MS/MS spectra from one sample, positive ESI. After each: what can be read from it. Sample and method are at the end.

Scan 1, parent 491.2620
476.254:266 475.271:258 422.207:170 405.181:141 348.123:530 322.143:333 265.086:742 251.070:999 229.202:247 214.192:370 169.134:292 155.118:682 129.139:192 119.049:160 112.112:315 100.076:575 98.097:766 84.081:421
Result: By mass alone: 129.139 C7H17N2+, 112.112 C7H14N+, 98.097 C6H12N+, 84.081 C5H10N+. Often a marker: 84.081 (lysine or pipecolate immonium); isomers are possible. It comes off at 2.0 min.

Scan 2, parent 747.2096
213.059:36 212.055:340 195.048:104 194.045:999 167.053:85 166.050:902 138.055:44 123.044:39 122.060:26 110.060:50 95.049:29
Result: Best ion formula, uncertain: C30H39N2O20+. Estimated probability 0.88. It comes off at 2.0 min.
Candidates for C15H19NO10 [2M+H]+, with the chance of each: DIMBOA + O-Hex, COc1ccc2c(c1)OC(OC1OC(CO)C(O)C(O)C1O)C(=O)N2O: 0.30; not listed: 0.70
Assigned peaks: 110.060: C6H8NO+; 138.055: C7H8NO2+; 166.050: C8H8NO3+; 194.045: C9H8NO4+; 212.055: C9H10NO5+

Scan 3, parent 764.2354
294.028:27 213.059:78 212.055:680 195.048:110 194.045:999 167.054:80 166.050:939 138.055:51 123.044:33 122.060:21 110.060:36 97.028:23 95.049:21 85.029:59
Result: Best ion formula, uncertain: C30H42N3O20+. This ion alone may not settle the call. Estimated probability 0.51. It comes off at 2.0 min.
Assigned peaks: 85.029: C4H5O2+; 138.055: C7H8NO2+; 166.050: C8H8NO3+; 194.045: C9H8NO4+; 212.055: C9H10NO5+

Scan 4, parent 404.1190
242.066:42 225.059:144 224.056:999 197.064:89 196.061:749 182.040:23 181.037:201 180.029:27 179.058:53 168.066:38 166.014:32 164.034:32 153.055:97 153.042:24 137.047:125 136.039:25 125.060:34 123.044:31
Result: Tentatively COc1ccc2c(c1OC)OC(OC1OC(CO)C(O)C(O)C1O)C(=O)N2O or a related isomer (C16H21NO11, [M+H]+). Estimated probability 0.58. It comes off at 2.0 min.
Candidates for C16H21NO11 [M+H]+, with the chance of each: COc1ccc2c(c1OC)OC(OC1OC(CO)C(O)C(O)C1O)C(=O)N2O: 0.58; COc1cc2c(cc1OC)N(O)C(=O)C(OC1OC(CO)C(O)C(O)C1O)O2 (in silico): 0.03; not listed: 0.39
Assigned peaks: 137.047: C7H7NO2+•; 153.055: C8H9O3+; 181.037: C8H7NO4+•; 196.061: C9H10NO4+; 224.056: C10H10NO5+; 242.066: C10H12NO6+

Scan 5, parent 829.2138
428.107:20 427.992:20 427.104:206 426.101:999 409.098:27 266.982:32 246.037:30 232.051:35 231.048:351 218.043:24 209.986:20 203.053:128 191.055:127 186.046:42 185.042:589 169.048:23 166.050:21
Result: Best ion formula, uncertain: C32H42N2NaO22+. Class: Organooxygen compounds. Estimated probability 0.54. It comes off at 2.0 min.
Assigned peaks: 185.042: C6H10NaO5+; 191.055: C7H11O6+; 203.053: C6H12NaO6+; 231.048: C7H12NaO7+

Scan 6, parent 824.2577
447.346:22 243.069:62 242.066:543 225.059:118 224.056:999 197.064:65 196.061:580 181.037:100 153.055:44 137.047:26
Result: Best ion formula, uncertain: C32H46N3O22+. This ion alone may not settle the call. Estimated probability 0.83. It comes off at 2.0 min.
Assigned peaks: 153.055: C8H9O3+; 196.061: C9H10NO4+; 224.056: C10H10NO5+; 242.066: C10H12NO6+

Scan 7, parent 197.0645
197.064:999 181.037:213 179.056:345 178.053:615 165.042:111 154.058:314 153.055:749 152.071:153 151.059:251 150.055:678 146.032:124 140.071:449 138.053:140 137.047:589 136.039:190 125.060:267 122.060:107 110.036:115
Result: C9H10NO4+; most likely C9H9NO4 as [M+H]+. No structure assigned. What was isolated is the M+1 isotope of that ion. Estimated probability 0.90. It comes off at 2.0 min.

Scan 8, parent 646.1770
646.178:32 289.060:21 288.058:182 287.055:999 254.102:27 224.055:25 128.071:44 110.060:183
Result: By mass alone: 110.060 C6H8NO+. Ranked ion formulas (unconfirmed): C30H32NO15+ 0.67. It comes off at 2.1 min.

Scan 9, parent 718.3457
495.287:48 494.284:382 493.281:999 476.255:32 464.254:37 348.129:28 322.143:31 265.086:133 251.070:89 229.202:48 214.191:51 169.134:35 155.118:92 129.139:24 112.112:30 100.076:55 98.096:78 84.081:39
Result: By mass alone: 98.096 C6H12N+. It comes off at 2.1 min.

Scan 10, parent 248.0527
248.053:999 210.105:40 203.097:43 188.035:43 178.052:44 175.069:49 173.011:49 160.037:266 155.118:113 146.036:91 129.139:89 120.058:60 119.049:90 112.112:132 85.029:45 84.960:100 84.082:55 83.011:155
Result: Best ion formula, uncertain: C10H11NNaO5+. A better scan would help confirm this. It comes off at 2.1 min.

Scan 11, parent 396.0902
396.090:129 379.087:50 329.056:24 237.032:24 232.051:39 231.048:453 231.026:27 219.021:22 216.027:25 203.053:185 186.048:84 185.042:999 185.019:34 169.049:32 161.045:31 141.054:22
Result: [M+Na]+ of C15H19NO10; probably DIMBOA + O-Hex, COc1ccc2c(c1)OC(OC1OC(CO)C(O)C(O)C1O)C(=O)N2O or a near isomer. Estimated probability 0.85. It comes off at 2.1 min.
Candidates for C15H19NO10 [M+Na]+, with the chance of each: DIMBOA + O-Hex, COc1ccc2c(c1)OC(OC1OC(CO)C(O)C(O)C1O)C(=O)N2O: 0.85; not listed: 0.15
Assigned peaks: 185.042: C6H10NaO5+; 203.053: C6H12NaO6+; 231.048: C7H12NaO7+; 396.090: C15H19NNaO10+ (precursor)

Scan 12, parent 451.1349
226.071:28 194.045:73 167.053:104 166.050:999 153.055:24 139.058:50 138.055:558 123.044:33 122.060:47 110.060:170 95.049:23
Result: Best ion formula, uncertain: C20H23N2O10+. Estimated probability 0.72. It comes off at 2.1 min.
Candidates for C10H11NO5 [2M+H]+, with the chance of each: HDMBOA, COc1ccc2c(c1)OC(O)C(=O)N2OC: 0.30; 4-hydroxy-2,7-dimethoxy-1,4-benzoxazin-3-one, COc1ccc2c(c1)OC(OC)C(=O)N2O: 0.14; not listed: 0.56
Assigned peaks: 110.060: C6H8NO+; 122.060: C7H8NO+; 138.055: C7H8NO2+; 166.050: C8H8NO3+; 194.045: C9H8NO4+

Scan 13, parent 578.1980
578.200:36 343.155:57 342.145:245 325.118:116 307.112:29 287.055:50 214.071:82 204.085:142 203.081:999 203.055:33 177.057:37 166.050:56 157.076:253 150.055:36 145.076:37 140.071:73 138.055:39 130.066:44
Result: By mass alone: 157.076 C10H9N2+. Ranked ion formulas (unconfirmed): C26H32N3O12+ 0.20. It comes off at 2.1 min.

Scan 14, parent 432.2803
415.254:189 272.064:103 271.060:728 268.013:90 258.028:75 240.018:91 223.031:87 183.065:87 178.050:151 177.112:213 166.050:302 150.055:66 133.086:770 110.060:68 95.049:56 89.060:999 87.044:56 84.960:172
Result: Best ion formula, uncertain: C18H42NO10+. Estimated probability 0.69. It comes off at 2.1 min.
Assigned peaks: 87.044: C4H7O2+; 89.060: C4H9O2+; 95.049: C6H7O+; 110.060: C6H8NO+; 133.086: C6H13O3+; 150.055: C8H8NO2+; 166.050: C8H8NO3+; 177.112: C8H17O4+; 178.050: C9H8NO3+; 183.065: C9H11O4+; 415.254: C18H39O10+ loss of NH3

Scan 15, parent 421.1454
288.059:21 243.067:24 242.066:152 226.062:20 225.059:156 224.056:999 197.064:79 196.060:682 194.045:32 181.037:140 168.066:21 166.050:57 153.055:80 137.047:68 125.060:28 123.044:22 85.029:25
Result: [M+NH4]+ of C16H21NO11; probably COc1ccc2c(c1OC)OC(OC1OC(CO)C(O)C(O)C1O)C(=O)N2O or a near isomer. Estimated probability 0.72. It comes off at 2.1 min.
Candidates for C16H21NO11 [M+NH4]+, with the chance of each: COc1ccc2c(c1OC)OC(OC1OC(CO)C(O)C(O)C1O)C(=O)N2O: 0.72; not listed: 0.28
Assigned peaks: 153.055: C8H9O3+; 166.050: C8H8NO3+; 181.037: C8H7NO4+•; 196.060: C9H10NO4+; 224.056: C10H10NO5+; 242.066: C10H12NO6+

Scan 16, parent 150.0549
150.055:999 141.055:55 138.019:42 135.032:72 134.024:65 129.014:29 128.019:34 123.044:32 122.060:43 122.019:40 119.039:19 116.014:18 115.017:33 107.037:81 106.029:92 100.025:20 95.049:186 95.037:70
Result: C8H8NO2+; most likely C8H7NO2 as [M+H]+. No structure assigned. Estimated probability 0.84. It comes off at 2.1 min.
Assigned peaks: 95.037: C5H5NO+•; 95.049: C6H7O+ loss of C2HNO; 106.029: C6H4NO+ loss of C2H4O; 107.037: C6H5NO+•; 122.060: C7H8NO+ loss of CO; 123.044: C7H7O2+ loss of HCN; 134.024: C7H4NO2+ loss of CH4; 135.032: C7H5NO2+•; 150.055: C8H8NO2+ (precursor)

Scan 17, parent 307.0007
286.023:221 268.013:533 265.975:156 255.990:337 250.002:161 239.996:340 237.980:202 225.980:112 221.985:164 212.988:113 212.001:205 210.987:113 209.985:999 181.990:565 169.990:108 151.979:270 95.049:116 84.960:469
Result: Likely iron adduct ion: FeC11H11N2O5+. A better scan would help confirm this. Estimated probability 0.82. It comes off at 2.1 min.

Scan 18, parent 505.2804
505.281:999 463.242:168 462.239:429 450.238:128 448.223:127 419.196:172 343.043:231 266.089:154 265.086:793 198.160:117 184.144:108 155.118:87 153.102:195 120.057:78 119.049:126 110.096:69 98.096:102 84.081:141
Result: Best ion formula, uncertain: C29H37N4O4+. Estimated probability 0.59. It comes off at 2.1 min.
Assigned peaks: 84.081: C5H10N+; 98.096: C6H12N+; 110.096: C7H12N+; 119.049: C8H7O+; 153.102: C8H13N2O+; 155.118: C8H15N2O+; 184.144: C9H18N3O+; 198.160: C10H20N3O+; 265.086: C17H13O3+; 419.196: C25H27N2O4+ loss of C4H10N2; 448.223: C26H30N3O4+ loss of C3H7N; 450.238: C26H32N3O4+ loss of C3H5N; 462.239: C27H32N3O4+ loss of C2H5N; 505.281: C29H37N4O4+ (precursor)

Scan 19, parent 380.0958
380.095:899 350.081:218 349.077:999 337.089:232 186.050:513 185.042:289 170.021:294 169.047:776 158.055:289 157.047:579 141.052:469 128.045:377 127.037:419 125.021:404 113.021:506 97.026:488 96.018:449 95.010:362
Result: C15H19NNaO9+; most likely C15H19NO9 as [M+Na]+. No structure assigned. Estimated probability 0.81. It comes off at 2.1 min.
Candidates for C15H19NO9 [M+Na]+, with the chance of each: CON1C(=O)C(OC2OC(CO)C(O)C(O)C2O)Oc2ccccc21: 0.45; not listed: 0.55
Assigned peaks: 95.010: C3H4NaO2+; 97.026: C3H6NaO2+; 113.021: C3H6NaO3+; 125.021: C4H6NaO3+; 127.037: C4H8NaO3+; 141.052: C5H10NaO3+; 157.047: C5H10NaO4+; 169.047: C6H10NaO4+; 170.021: C8H5NNaO2+; 185.042: C6H10NaO5+; 337.089: C14H18NaO8+ loss of HNCO; 349.077: C14H16NNaO8+•; 380.095: C15H19NNaO9+ (precursor)

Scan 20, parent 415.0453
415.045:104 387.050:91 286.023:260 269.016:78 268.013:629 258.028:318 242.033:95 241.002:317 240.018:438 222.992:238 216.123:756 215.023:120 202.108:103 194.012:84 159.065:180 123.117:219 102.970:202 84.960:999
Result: By mass alone: 123.117 C9H15+. It comes off at 2.2 min.

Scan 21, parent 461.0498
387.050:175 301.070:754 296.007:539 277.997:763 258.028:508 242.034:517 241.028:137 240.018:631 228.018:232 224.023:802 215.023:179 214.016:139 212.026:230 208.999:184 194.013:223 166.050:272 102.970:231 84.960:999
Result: Precursor loses C2H2O3 to 387.050. It comes off at 2.2 min.

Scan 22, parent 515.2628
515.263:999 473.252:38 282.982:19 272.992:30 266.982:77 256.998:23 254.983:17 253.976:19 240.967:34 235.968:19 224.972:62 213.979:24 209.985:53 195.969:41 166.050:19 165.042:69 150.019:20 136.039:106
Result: Ion formula C28H36N4NaO4+; adduct and structure open. This ion alone may not settle the call. It comes off at 2.2 min.

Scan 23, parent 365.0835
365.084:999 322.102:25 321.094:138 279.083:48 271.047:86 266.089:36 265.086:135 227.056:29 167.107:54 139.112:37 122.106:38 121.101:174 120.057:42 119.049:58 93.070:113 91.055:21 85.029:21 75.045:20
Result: Tentatively O=C(O)CC(=O)OCC1OC(Oc2ccccc2)C(O)C(O)C1O or a related isomer (C15H18O9, [M+Na]+). A better scan would help confirm this. Estimated probability 0.53. It comes off at 2.2 min.
Candidates for C15H18O9 [M+Na]+, with the chance of each: O=C(O)CC(=O)OCC1OC(Oc2ccccc2)C(O)C(O)C1O: 0.53; not listed: 0.47
Assigned peaks: 75.045: C3H7O2+; 85.029: C4H5O2+; 91.055: C7H7+; 93.070: C7H9+; 119.049: C8H7O+; 120.057: C8H8O+•; 121.101: C9H13+; 139.112: C9H15O+; 167.107: C10H15O2+; 227.056: C10H11O6+; 279.083: C12H16NaO6+ loss of C3H2O3; 321.094: C14H18NaO7+ loss of CO2; 365.084: C15H18NaO9+ (precursor)

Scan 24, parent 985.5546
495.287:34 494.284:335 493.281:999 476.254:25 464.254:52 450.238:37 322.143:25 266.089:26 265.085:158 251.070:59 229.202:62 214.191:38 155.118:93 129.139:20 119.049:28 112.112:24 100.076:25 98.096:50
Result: Best ion formula, uncertain: C56H73N8O8+. Estimated probability 0.62. It comes off at 2.2 min.
Assigned peaks: 98.096: C6H12N+; 155.118: C8H15N2O+; 229.202: C11H25N4O+; 251.070: C16H11O3+

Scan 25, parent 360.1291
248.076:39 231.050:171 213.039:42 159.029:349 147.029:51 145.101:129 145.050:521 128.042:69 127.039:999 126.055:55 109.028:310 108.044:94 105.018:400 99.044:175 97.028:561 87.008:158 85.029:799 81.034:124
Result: [M+NH4]+ of C15H18O9; probably O=C(O)CC(=O)OCC1OC(Oc2ccccc2)C(O)C(O)C1O or a near isomer. Estimated probability 0.72. It comes off at 2.2 min.
Candidates for C15H18O9 [M+NH4]+, with the chance of each: O=C(O)CC(=O)OCC1OC(Oc2ccccc2)C(O)C(O)C1O: 0.72; not listed: 0.28
Assigned peaks: 81.034: C5H5O+; 85.029: C4H5O2+; 87.008: C3H3O3+; 97.028: C5H5O2+; 99.044: C5H7O2+; 105.018: C3H5O4+; 109.028: C6H5O2+; 127.039: C6H7O3+; 145.050: C6H9O4+; 145.101: C11H13+; 147.029: C5H7O5+; 159.029: C6H7O5+; 213.039: C9H9O6+; 231.050: C9H11O7+

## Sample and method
Sample origin: Zea mays with Bacillus subtilis
Mass spectrometer: Q-Exactive
Preparation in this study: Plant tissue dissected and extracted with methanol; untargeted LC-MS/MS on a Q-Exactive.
Treatment: Bacillus subtilis inoculation
Material: corn plant tissue
Extract: methanol
Project: Corn-Bacillus Interaction V
